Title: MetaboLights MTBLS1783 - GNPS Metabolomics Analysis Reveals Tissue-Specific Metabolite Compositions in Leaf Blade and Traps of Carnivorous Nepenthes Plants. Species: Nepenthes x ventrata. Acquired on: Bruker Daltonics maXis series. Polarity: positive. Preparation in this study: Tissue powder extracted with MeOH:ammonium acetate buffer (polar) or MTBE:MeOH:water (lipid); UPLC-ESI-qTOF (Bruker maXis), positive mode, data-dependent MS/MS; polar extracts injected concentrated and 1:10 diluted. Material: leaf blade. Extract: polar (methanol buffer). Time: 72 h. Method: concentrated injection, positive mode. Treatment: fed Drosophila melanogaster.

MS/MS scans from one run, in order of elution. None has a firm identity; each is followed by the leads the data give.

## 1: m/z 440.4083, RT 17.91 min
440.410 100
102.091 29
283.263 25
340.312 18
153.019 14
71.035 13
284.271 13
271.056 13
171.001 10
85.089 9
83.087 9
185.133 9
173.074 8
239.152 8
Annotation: Tentative composition C27H54NO3+.

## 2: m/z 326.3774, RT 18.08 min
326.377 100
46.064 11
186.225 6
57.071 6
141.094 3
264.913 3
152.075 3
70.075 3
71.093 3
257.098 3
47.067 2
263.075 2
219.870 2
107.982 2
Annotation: Ion formula C22H48N+; adduct and structure open.

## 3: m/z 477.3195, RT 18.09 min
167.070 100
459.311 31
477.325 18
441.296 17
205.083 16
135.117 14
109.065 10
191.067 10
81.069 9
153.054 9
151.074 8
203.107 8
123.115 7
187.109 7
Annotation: Tentative composition C28H45O6+. Confidence 0.83.
Peaks:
- 81.069 C6H9+
- 109.065 C7H9O+
- 135.117 C10H15+
- 151.074 C9H11O2+
- 153.054 C8H9O3+
- 167.070 C9H11O3+
- 203.107 C13H15O2+
- 459.311 C28H43O5+
- 477.325 precursor

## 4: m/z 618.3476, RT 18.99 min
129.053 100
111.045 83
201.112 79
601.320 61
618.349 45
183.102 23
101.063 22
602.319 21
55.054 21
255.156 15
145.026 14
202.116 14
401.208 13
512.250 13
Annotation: Ion formula C30H52NO12+; adduct and structure open. This scan alone may not settle the call.

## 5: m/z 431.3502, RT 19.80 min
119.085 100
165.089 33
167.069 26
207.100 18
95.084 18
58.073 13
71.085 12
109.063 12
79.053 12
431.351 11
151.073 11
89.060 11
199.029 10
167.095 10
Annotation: Tentative composition C28H47O3+.

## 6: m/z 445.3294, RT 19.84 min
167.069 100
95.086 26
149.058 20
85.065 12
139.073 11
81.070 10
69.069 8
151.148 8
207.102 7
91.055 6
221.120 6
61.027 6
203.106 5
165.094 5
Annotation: Tentative composition C28H45O4+. Confidence 0.88.
Peaks:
- 61.027 C2H5O2+
- 69.069 C5H9+
- 81.070 C6H9+
- 85.065 C5H9O+
- 91.055 C7H7+
- 95.086 C7H11+
- 151.148 C11H19+
- 167.069 C9H11O3+
- 203.106 C13H15O2+
- 207.102 C12H15O3+

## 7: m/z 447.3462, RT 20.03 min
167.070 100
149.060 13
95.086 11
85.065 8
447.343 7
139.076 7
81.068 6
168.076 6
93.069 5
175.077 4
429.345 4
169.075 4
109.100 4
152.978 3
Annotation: Tentative composition C28H47O4+. Confidence 0.88.
Peaks:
- 85.065 C5H9O+
- 95.086 C7H11+
- 149.060 C9H9O2+
- 167.070 C9H11O3+
- 447.343 precursor

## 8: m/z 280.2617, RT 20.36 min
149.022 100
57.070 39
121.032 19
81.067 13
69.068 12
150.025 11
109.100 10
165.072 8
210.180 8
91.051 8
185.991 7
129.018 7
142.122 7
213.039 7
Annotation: Tentative composition C18H34NO+. This scan alone may not settle the call. Some main peaks are unassigned, so the spectrum may be mixed.

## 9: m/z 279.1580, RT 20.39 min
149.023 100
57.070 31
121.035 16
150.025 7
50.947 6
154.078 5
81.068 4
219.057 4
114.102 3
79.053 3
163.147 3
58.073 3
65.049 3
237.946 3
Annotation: [M+H]+ of C16H22O4; a weak lead is Dibutyl phthalate, CCCCOC(=O)c1ccccc1C(=O)OCCCC or something close to it. Confidence 0.56.
Ranked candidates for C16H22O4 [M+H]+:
- 0.20 Dibutyl phthalate, CCCCOC(=O)c1ccccc1C(=O)OCCCC
- 0.07 Diisobutyl phthalate, CC(C)COC(=O)c1ccccc1C(=O)OCC(C)C
- 0.06 Octyl hydrogen phthalate, CCCCCCCCOC(=O)c1ccccc1C(=O)O
- 0.04 Butyl isobutyl phthalate, CCCCOC(=O)c1ccccc1C(=O)OCC(C)C
- 0.63 not listed
Peaks:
- 57.070 C4H9+
- 149.023 C8H5O3+

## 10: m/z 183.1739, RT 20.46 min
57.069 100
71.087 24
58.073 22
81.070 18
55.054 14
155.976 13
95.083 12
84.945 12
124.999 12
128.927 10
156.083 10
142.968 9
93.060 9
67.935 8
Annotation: Ion formula C12H23O+; adduct and structure open. Confidence 0.98.
Ranked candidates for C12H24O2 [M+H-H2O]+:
- 0.30 Dodecanoic acid, CCCCCCCCCCCC(=O)O
- 0.70 not listed
Peaks:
- 55.054 C4H7+
- 57.069 C4H9+
- 81.070 C6H9+

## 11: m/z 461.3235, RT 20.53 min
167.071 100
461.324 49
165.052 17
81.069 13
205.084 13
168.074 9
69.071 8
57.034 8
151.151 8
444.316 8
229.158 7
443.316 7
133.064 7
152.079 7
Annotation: Tentative composition C28H45O5+.

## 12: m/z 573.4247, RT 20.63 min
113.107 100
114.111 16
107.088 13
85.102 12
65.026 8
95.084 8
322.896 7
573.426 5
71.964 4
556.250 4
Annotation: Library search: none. Ranked ion formulas (unconfirmed): C34H57N2O5+ (score 0.14, explains 47%). By mass alone: 113.107 C6H13N2+, 95.084 C7H11+.

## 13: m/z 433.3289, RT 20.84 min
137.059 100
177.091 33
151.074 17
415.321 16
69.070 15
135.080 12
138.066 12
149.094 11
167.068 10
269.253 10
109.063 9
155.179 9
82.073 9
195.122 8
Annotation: Ion C27H45O4+, likely [M+H]+ of C27H44O4; structure open. Class: Prenol lipids. Confidence 0.83.
Ranked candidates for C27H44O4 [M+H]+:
- 0.38 Cc1cc(O)cc2c1OC(C)(CCCC(C)CCCC(C)CCCC(C)C(=O)O)CC2
- 0.03 Cc1cc(O)cc2c1OC(C)(CCCC(C)CCCC(C)C(=O)C(O)CC(C)C)CC2 (in silico)
- 0.59 not listed
Peaks:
- 69.070 C5H9+
- 135.080 C9H11O+
- 137.059 C8H9O2+
- 155.179 C11H23+
- 177.091 C11H13O2+
- 415.321 C27H43O3+

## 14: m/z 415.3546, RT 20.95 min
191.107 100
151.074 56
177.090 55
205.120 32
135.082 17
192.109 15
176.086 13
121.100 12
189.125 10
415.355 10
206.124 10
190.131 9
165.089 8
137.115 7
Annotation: Tentative composition C28H47O2+. This scan alone may not settle the call. Confidence 0.76.
Ranked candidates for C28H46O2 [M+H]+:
- 0.15 dehydro-gamma-tocopherol, Cc1c(O)cc2c(c1C)OC(C)(CCCC(C)CCCC(C)CCCC(C)C)C=C2
- 0.04 CC(=CCC1=CC(=O)C(C)=C(C)C1=O)CCCC(C)CCCC(C)CCCC(C)C
- 0.04 CC(C)=CCCC(C)CCCC(C)CCCC1(C)CCc2cc(O)c(C)c(C)c2O1
- 0.77 not listed
Peaks:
- 121.100 C9H13+
- 177.090 C11H13O2+
- 191.107 C12H15O2+
- 415.355 precursor

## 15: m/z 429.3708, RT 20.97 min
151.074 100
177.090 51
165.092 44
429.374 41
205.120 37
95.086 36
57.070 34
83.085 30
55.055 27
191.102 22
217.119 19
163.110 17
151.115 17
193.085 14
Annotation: Tentative composition C29H49O2+. Confidence 0.81.
Peaks:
- 57.070 C4H9+
- 83.085 C6H11+
- 95.086 C7H11+
- 151.074 C9H11O2+
- 177.090 C11H13O2+
- 429.374 precursor

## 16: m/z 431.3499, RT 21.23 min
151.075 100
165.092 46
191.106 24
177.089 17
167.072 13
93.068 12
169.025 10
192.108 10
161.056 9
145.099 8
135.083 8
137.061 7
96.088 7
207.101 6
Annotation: Tentative composition C28H47O3+. Confidence 0.84.
Peaks:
- 151.075 C9H11O2+
- 191.106 C12H15O2+
- 207.101 C12H15O3+

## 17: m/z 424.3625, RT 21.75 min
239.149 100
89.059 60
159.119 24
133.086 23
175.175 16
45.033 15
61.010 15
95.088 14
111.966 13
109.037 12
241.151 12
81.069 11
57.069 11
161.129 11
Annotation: Likely Laureth-5, CCCCCCCCCCCCOCCOCCOCCOCCOCCO or a close isomer (C22H46O6, [M+NH4]+). Class: Organooxygen compounds. Confidence 0.75.
Ranked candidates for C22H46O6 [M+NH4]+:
- 0.43 Laureth-5, CCCCCCCCCCCCOCCOCCOCCOCCOCCO
- 0.03 CCCCCCCC(C)CCCOCCOCCOCCOCCOCCO
- 0.54 not listed
Peaks:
- 45.033 C2H5O+
- 57.069 C4H9+
- 81.069 C6H9+
- 239.149 C10H23O6+

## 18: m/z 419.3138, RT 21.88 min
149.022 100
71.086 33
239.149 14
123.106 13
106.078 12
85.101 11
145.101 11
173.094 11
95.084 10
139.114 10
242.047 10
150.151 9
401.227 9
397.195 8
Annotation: Ion C26H43O4+, likely [M+H]+ of C26H42O4; structure open. Confidence 0.82.
Ranked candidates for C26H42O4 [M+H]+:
- 0.19 Maxacalcitol, C=C1C(=CC=C2CCCC3(C)C2CCC3C(C)OCCC(C)(C)O)CC(O)CC1O
- 0.06 Diisononyl phthalate, CC(C)CCCCCCOC(=O)c1ccccc1C(=O)OCCCCCCC(C)C
- 0.04 Octyl decyl phthalate, CCCCCCCCCCOC(=O)c1ccccc1C(=O)OCCCCCCCC
- 0.04 CC(C)CCCCCCCCCCCOC(=O)c1ccccc1C(=O)OCC(C)C
- 0.67 not listed
Peaks:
- 71.086 C5H11+
- 85.101 C6H13+
- 145.101 C11H13+
- 149.022 C8H5O3+

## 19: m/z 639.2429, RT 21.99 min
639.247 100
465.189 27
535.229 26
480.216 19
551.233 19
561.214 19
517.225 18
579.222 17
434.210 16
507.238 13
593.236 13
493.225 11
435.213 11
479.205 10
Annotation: Tentative composition C35H35N4O8+. Confidence 0.83.
Peaks:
- 434.210 C30H28NO2+
- 480.216 C31H30NO4+
- 493.225 C30H29N4O3+
- 561.214 C33H29N4O5+
- 579.222 C33H31N4O6+
- 593.236 C34H33N4O6+
- 639.247 precursor

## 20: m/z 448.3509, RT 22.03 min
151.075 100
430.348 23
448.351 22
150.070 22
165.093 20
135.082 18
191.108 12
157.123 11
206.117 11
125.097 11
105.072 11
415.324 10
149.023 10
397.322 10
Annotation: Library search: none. Formula: undetermined. By mass alone: 157.123 C9H17O2+, 125.097 C8H13O+.

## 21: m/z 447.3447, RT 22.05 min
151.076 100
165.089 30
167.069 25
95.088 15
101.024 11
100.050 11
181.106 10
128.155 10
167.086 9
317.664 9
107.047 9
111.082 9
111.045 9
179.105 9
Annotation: Tentative composition C28H47O4+.

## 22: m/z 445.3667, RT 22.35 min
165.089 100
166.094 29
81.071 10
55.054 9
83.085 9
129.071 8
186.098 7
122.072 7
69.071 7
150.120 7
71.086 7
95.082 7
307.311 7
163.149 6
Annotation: Ion C29H49O3+, likely [M+H]+ of C29H48O3; structure open.

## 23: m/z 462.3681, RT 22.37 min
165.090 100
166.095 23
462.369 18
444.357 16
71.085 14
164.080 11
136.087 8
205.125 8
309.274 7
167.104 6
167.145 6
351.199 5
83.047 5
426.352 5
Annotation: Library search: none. Ranked ion formulas (unconfirmed): C27H48N3O3+ (score 0.73, explains 48%). Top candidate: [M+H]+ of C27H47N3O3. If C27H48N3O3+: main product ions: 444.357 C27H46N3O2+, 165.090 C10H13O2+, 136.087 C7H10N3+, 71.085 C5H11+. Losses from the precursor: H2O to 444.357.

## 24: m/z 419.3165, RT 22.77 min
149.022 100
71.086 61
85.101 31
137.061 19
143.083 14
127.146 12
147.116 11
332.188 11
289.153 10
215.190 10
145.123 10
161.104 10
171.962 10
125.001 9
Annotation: Tentative composition C26H43O4+. Some main peaks are unassigned, so the spectrum may be mixed.

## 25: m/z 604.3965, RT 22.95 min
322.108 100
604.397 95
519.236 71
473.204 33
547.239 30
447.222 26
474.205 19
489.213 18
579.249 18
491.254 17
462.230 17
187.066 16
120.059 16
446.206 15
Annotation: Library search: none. Formula: undetermined.

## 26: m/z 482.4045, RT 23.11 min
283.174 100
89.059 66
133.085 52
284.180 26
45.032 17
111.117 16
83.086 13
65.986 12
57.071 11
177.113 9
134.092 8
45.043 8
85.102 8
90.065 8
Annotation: Ion C25H56NO7+, likely [M+NH4]+ of C25H52O7; structure open. Class: Organooxygen compounds. This scan alone may not settle the call. Confidence 0.85.
Ranked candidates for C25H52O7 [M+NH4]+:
- 0.22 CCCCCCCCCCCCCOCCOCCOCCOCCOCCOCCO
- 0.05 CCCCCCCCCCCC(C)OCCOCCOCCOCCOCCOCCO (in silico)
- 0.73 not listed
Peaks:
- 45.032 C2H5O+
- 83.086 C6H11+
- 85.102 C6H13+
- 111.117 C8H15+
- 283.174 C12H27O7+

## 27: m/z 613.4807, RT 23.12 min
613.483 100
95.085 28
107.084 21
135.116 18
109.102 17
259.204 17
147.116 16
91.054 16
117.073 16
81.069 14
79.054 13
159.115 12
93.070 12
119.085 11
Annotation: Tentative composition C39H65O5+.
Peaks:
- 79.054 C6H7+
- 91.054 C7H7+
- 93.070 C7H9+
- 95.085 C7H11+
- 119.085 C9H11+
- 135.116 C10H15+
- 147.116 C11H15+
- 259.204 C18H27O+
- 613.483 precursor

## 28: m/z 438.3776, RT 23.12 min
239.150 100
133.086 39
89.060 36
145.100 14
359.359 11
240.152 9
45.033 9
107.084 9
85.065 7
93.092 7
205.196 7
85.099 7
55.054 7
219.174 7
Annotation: Tentative composition C23H52NO6+. This scan alone may not settle the call.

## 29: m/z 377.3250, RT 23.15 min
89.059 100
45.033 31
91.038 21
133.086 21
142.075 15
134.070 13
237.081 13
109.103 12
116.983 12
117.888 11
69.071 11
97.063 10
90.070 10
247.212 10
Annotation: Ion C21H45O5+, likely [M+H]+ of C21H44O5; structure open. Class: Organooxygen compounds. Confidence 0.78.
Ranked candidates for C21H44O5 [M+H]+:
- 0.19 2-[2-[2-(2-tridecoxyethoxy)ethoxy]ethoxy]ethanol, CCCCCCCCCCCCCOCCOCCOCCOCCO
- 0.81 not listed
Peaks:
- 45.033 C2H5O+
- 91.038 C3H7O3+
